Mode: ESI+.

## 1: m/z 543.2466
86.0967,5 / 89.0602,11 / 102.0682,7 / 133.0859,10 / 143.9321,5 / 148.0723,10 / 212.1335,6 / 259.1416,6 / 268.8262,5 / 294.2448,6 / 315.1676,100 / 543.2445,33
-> Small ions: 89.0602 C4H9O2+, 86.0967 C5H12N+. No formula scored well. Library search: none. Retention time: 239 s.

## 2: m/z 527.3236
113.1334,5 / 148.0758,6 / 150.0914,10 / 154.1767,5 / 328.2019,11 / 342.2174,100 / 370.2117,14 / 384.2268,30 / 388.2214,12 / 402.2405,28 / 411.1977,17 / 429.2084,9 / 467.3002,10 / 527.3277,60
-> Small ions: 150.0914 C9H12NO+, 113.1334 C8H17+. No formula scored well. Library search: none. Retention time: 244 s.

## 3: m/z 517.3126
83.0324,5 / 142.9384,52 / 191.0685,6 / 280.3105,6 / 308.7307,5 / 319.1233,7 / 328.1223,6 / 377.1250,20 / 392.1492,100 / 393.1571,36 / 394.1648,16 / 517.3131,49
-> Ion formula probably C28H46NaO7+. A better scan would help confirm this. Much of the strong signal is not assigned to this ion. Retention time: 245 s.

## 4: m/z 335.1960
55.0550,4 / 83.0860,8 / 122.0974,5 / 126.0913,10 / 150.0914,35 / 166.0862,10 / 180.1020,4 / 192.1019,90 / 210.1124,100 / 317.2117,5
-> Fragments: 210.1124 C11H16NO3+, 192.1019 C11H14NO2+, 150.0914 C9H12NO+, 126.0913 C7H12NO+. Ion formula probably C18H27N2O4+. Retention time: 248 s.

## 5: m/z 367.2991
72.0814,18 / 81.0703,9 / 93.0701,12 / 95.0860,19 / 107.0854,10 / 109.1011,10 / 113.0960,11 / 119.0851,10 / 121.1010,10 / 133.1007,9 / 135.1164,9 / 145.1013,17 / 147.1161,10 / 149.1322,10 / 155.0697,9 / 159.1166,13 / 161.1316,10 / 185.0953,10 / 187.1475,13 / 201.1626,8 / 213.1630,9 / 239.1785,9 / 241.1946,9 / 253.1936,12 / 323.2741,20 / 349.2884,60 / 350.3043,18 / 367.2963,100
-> Precursor loses H2O to 349.2884. Small ions: 145.1013 C11H13+, 95.0860 C7H11+, 72.0814 C4H10N+. No formula scored well. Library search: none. Retention time: 248 s.

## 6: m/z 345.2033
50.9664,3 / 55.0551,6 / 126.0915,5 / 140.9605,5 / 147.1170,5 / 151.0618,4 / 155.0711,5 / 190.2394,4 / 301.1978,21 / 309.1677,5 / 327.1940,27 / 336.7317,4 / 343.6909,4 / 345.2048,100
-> Precursor loses H2O to 327.1940. Peaks explained: 327.1940 C19H28NaO3+, 155.0711 C8H11O3+, 147.1170 C11H15+, 55.0551 C4H7+. Ion formula probably C19H30NaO4+. Retention time: 249 s.

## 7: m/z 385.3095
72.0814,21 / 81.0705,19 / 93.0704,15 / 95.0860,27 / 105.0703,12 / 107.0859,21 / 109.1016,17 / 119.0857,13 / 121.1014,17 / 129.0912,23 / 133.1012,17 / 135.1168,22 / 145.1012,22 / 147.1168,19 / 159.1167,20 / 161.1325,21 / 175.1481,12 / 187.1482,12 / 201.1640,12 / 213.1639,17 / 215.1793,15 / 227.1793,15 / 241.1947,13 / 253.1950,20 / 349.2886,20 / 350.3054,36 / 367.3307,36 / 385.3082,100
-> Precursor loses 2 H2O to 349.2886. Small ions: 135.1168 C10H15+, 129.0912 C7H13O2+, 95.0860 C7H11+. No formula scored well. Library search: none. Retention time: 249 s.

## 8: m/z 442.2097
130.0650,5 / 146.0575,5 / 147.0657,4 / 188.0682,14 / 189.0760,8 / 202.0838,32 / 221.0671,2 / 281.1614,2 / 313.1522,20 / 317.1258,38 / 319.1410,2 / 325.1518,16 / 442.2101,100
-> Likely formula C25H29N3O3 ([M+Na]+, ion C25H29N3NaO3+). Retention time: 249 s.

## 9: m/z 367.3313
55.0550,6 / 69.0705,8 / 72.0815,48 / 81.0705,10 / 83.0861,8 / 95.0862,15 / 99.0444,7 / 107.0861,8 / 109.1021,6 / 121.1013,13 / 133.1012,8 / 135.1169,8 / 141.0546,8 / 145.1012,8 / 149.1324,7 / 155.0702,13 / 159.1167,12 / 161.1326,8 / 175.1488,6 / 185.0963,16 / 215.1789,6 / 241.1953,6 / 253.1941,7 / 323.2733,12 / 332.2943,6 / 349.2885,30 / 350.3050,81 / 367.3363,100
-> Precursor loses NH3 to 350.3050. Small ions: 121.1013 C9H13+, 95.0862 C7H11+, 72.0815 C4H10N+. No formula scored well. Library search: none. Retention time: 250 s.

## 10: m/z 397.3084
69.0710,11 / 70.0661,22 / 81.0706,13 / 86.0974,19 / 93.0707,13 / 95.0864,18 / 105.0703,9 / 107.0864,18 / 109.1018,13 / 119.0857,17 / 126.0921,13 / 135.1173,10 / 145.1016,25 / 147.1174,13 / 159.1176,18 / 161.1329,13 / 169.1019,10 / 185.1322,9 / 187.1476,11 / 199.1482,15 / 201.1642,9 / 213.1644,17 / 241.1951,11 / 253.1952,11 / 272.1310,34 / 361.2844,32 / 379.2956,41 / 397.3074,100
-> Small ions: 159.1176 C12H15+, 145.1016 C11H13+, 95.0864 C7H11+. No formula scored well. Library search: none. Retention time: 251 s.

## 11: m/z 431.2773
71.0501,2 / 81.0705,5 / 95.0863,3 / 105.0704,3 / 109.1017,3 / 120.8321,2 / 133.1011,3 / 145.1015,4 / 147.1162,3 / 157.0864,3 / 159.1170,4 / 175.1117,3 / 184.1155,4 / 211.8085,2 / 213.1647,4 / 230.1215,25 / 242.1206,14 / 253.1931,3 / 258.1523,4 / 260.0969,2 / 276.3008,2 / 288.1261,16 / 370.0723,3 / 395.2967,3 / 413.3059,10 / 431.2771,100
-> Small ions: 159.1170 C12H15+, 145.1015 C11H13+, 81.0705 C6H9+. No formula scored well. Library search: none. Retention time: 253 s.

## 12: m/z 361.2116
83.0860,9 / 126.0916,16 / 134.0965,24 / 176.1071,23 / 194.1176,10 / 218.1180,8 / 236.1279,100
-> Candidate ion formulas, none certain: C20H29N2O4+ (score 0.87, explains 82%). Top candidate: [M+H]+ of C20H28N2O4. Under C20H29N2O4+: main product ions: 236.1279 C13H18NO3+, 134.0965 C9H12N+. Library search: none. Retention time: 253 s.

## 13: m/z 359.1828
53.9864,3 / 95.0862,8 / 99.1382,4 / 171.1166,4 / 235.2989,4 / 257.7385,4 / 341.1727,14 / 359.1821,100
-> Precursor loses H2O to 341.1727. Peaks explained: 341.1727 C19H26NaO4+, 171.1166 C13H15+, 95.0862 C7H11+. Ion formula probably C19H28NaO5+. Retention time: 256 s.

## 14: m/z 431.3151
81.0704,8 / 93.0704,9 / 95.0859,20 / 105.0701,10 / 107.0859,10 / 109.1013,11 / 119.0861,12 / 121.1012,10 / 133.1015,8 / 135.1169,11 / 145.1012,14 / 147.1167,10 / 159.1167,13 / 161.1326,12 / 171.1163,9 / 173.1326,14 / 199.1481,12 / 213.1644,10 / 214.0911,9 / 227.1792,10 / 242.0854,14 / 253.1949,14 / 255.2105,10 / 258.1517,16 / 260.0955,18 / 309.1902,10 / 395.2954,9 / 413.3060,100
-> Precursor loses H2O to 413.3060. [M+H-2H2O]+ of C27H46O6; probably CC(CCCC(CO)C(=O)O)C1CCC2C3C(O)CC4CC(O)CCC4(C)C3CC(O)C12C or a near isomer. Retention time: 258 s.
Chance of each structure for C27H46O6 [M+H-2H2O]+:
  CC(CCCC(CO)C(=O)O)C1CCC2C3C(O)CC4CC(O)CCC4(C)C3CC(O)C12C, p=31%
  CC(CCC(O)C(C)C(=O)O)C1CCC2C3C(O)CC4CC(O)CCC4(C)C3CC(O)C12C, p=7%
  CC(CC(O)CC(C)C1CCC2C3C(O)CC4CC(O)CCC4(C)C3CC(O)C12C)C(=O)O, p=4%
  something else, p=58%

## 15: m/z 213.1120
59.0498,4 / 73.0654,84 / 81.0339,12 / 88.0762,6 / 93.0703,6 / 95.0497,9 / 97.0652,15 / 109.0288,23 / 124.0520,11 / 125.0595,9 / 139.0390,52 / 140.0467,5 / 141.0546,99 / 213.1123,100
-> Likely formula C11H16O4 ([M+H]+, ion C11H17O4+). Retention time: 258 s.

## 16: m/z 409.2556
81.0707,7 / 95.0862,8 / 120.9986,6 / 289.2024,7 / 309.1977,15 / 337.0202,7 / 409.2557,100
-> Ion formula probably C21H38NaO6+. This ion alone may not settle the call. Retention time: 259 s.

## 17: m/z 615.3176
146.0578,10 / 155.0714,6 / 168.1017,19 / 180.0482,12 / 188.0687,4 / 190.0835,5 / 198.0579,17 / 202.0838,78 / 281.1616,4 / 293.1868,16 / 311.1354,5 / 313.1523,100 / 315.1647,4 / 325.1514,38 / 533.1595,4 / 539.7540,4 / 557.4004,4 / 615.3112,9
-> Assigned ions: 202.0838 C10H13NNaO2+, 168.1017 C9H14NO2+. [M+Na]+ of C33H44N4O6; best candidate, uncertain: Urobilinogen, CCC1=C(C)C(Cc2[nH]c(Cc3[nH]c(CC4NC(=O)C(C)=C4CC)c(C)c3CCC(=O)O)c(CCC(=O)O)c2C)NC1=O. Retention time: 261 s.
Chance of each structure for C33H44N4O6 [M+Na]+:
  Urobilinogen, CCC1=C(C)C(Cc2[nH]c(Cc3[nH]c(CC4NC(=O)C(C)=C4CC)c(C)c3CCC(=O)O)c(CCC(=O)O)c2C)NC1=O, p=52%
  CCC1=C(C)C(Cc2[nH]c(Cc3[nH]c(CC4NC(=O)C(CC)=C4C)c(C)c3CCC(=O)O)c(CCC(=O)O)c2C)NC1=O, p=7%
  something else, p=41%

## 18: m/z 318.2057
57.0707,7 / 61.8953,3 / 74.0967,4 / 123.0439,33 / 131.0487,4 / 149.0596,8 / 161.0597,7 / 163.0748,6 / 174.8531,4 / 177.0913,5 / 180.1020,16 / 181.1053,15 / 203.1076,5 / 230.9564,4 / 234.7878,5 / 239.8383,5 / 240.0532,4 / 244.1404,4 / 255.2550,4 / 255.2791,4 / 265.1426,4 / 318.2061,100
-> Ion formula probably C19H28NO3+. Retention time: 261 s.

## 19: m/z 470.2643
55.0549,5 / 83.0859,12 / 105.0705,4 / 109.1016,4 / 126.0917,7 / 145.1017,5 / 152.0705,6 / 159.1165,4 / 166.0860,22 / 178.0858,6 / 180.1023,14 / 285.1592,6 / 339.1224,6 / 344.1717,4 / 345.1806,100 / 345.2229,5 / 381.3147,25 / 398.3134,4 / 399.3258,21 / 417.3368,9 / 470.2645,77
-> Small ions: 145.1017 C11H13+, 126.0917 C7H12NO+, 83.0859 C6H11+. Candidate ion formulas, none certain: C26H36N3O5+ (score 0.20, explains 74%). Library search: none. Retention time: 262 s.

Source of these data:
Sample origin: Homo sapiens
Acquired on: Q Exactive
Time: visit T2
Extract: methanol-water (1:1)
Clinical group: rheumatoid arthritis
Method: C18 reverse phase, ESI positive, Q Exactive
Material: feces
Treatment: anti-inflammatory diet
Project: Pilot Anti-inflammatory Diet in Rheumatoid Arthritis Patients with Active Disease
Tags: rheumatoid arthritis, diet
Repository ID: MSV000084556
